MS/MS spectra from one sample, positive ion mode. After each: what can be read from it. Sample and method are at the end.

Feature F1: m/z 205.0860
major [over 20%]: 149.0233 [C8H5O3+]
minor [up to 20%]: 113.9639 115.9642 121.0286 131.9743 150.0266 154.9902 165.1135 167.0337
ID: Best ion formula, uncertain: C12H13O3+. Possibly formed in the source. (p = 0.86). Observed at 323 s.

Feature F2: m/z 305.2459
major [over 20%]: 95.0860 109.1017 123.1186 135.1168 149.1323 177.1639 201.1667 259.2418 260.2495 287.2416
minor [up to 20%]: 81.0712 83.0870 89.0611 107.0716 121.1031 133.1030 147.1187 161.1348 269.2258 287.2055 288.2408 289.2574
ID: Mass differences fit 2 H2O to 269.2258, CH2O2 to 259.2418. Low-mass fragments fit 109.1017 C8H13+, 95.0860 C7H11+. Observed at 343 s.

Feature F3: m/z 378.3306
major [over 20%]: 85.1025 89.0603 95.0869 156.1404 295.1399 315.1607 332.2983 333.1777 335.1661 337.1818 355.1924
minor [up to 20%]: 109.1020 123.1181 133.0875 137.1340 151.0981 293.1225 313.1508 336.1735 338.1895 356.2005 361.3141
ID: Low-mass fragments fit 151.0981 C7H11N4+, 109.1020 C8H13+, 89.0603 C4H9O2+. Commonly read as 89.0603 (polyethylene glycol unit), though other structures fit. Observed at 343 s.

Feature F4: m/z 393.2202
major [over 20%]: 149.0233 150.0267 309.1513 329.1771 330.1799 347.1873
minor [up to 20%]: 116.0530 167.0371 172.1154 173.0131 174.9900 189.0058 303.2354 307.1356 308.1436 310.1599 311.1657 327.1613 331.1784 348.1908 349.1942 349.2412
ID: Likely calcium adduct ion: CaC15H37N4O3S+. (p = 0.57). Observed at 351 s.

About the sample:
Source given for the study: drinking fountain
Instrument: Q Exactive
Preparation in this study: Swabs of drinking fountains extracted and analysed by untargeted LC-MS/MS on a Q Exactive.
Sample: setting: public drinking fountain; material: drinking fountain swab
Dataset: Wide MS Course Human Habitat Group 5
Accession: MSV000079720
